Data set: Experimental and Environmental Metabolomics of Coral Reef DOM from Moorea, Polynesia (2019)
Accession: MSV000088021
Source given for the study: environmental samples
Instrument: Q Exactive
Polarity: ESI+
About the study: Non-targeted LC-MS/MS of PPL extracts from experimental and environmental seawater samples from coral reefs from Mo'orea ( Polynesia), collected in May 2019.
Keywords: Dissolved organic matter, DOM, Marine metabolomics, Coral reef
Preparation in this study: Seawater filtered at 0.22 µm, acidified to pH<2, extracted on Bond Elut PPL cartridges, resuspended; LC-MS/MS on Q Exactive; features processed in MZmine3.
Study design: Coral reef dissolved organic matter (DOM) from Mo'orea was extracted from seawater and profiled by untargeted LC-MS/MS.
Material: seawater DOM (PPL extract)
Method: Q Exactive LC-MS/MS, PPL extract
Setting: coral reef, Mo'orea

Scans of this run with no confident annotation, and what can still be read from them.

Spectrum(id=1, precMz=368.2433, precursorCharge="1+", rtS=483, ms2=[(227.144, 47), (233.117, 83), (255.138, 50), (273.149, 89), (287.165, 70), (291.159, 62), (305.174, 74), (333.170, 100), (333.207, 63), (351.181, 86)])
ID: Ion C20H34NO5+, likely [M+NH4]+ of C20H30O5; structure open.
Peak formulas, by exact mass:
  255.138 C17H19O2+ (loss of C3H15NO3)
  273.149 C17H21O3+ (loss of C3H13NO2)
  287.165 C18H23O3+ (loss of C2H11NO2)
  291.159 C17H23O4+ (loss of C3H11NO)
  305.174 C18H25O4+ (loss of C2H9NO)
  333.207 C20H29O4+ (loss of H2O + NH3)

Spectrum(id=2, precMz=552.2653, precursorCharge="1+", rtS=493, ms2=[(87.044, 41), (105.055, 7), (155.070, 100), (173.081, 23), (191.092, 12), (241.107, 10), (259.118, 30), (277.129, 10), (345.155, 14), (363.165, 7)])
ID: [M+NH4]+ of C24H38O13, probably CC(O)CC(=O)OC(C)CC(=O)OC(C)CC(=O)OC(C)CC(=O)OC(C)CC(=O)OC(C)CC(=O)O. Class: Carboxylic acids and derivatives.
Chance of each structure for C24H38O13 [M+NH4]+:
  CC(O)CC(=O)OC(C)CC(=O)OC(C)CC(=O)OC(C)CC(=O)OC(C)CC(=O)OC(C)CC(=O)O (0.76)
  none of these (0.24)
Peak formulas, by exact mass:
  87.044 C4H7O2+
  105.055 C4H9O3+
  155.070 C8H11O3+
  173.081 C8H13O4+
  191.092 C8H15O5+
  241.107 C12H17O5+
  259.118 C12H19O6+
  277.129 C12H21O7+
  345.155 C16H25O8+
  363.165 C16H27O9+ (loss of C8H15NO4)

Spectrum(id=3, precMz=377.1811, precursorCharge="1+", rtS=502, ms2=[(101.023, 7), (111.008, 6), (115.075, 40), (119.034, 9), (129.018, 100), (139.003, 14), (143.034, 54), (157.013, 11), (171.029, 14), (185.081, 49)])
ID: Tentatively CCCCOC(=O)CC(O)(CC(=O)OCCCC)C(=O)OCC(=O)OC or a related isomer (C17H28O9, [M+H]+). Class: Carboxylic acids and derivatives.
Peak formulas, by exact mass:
  101.023 C4H5O3+
  111.008 C5H3O3+
  115.075 C6H11O2+
  119.034 C4H7O4+
  129.018 C5H5O4+
  143.034 C6H7O4+
  157.013 C6H5O5+
  171.029 C7H7O5+
  185.081 C9H13O4+ (loss of C8H16O5)

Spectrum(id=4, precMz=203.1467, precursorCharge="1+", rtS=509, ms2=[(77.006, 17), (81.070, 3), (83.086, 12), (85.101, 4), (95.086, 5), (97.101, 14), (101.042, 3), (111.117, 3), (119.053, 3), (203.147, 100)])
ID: Ion C11H23OS+, likely [M+H]+ of C11H22OS; structure open.
Peak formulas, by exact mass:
  77.006 C2H5OS+ (loss of C9H18)
  81.070 C6H9+ (loss of C5H14OS)
  83.086 C6H11+ (loss of C5H12OS)
  85.101 C6H13+ (loss of C5H10OS)
  95.086 C7H11+ (loss of C4H12OS)
  97.101 C7H13+ (loss of C4H10OS)
  101.042 C5H9S+ (loss of C6H14O)
  111.117 C8H15+ (loss of C3H8OS)
  119.053 C5H11OS+ (loss of C6H12)
  203.147 precursor

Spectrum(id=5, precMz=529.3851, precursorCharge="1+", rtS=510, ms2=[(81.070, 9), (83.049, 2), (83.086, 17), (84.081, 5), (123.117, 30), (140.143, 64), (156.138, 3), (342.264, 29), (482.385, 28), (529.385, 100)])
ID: Tentative composition C28H53N2O7+.
Peak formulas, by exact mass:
  81.070 C6H9+
  83.086 C6H11+
  84.081 C5H10N+
  123.117 C9H15+
  140.143 C9H18N+
  156.138 C9H18NO+
  342.264 C19H36NO4+ (loss of C9H17NO3)
  529.385 precursor

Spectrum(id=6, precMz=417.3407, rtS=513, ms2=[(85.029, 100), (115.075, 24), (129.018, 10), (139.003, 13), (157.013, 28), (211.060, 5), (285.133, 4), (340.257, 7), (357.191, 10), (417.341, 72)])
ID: Small ions: 157.013 C6H5O5+, 129.018 C5H5O4+, 115.075 C6H11O2+, 85.029 C4H5O2+.

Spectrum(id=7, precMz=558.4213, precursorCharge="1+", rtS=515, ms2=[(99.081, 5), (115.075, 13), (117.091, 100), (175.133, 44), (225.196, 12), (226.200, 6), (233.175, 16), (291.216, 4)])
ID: Tentatively PPG (9), CC(O)COC(C)COC(C)COC(C)COC(C)COC(C)COC(C)COC(C)COC(C)CO (C27H56O10, [M+NH4]+). Class: Organooxygen compounds.
Chance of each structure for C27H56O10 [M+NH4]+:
  PPG (9), CC(O)COC(C)COC(C)COC(C)COC(C)COC(C)COC(C)COC(C)COC(C)CO (0.66)
  none of these (0.34)
Peak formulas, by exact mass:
  99.081 C6H11O+
  115.075 C6H11O2+
  117.091 C6H13O2+
  175.133 C9H19O3+
  233.175 C12H25O4+
  291.216 C15H31O5+

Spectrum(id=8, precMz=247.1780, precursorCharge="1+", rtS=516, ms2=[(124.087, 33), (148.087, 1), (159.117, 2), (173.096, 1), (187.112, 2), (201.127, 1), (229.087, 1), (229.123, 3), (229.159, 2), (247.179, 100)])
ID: The ion is C13H24N2NaO+. Another ion of the same compound would help confirm this.
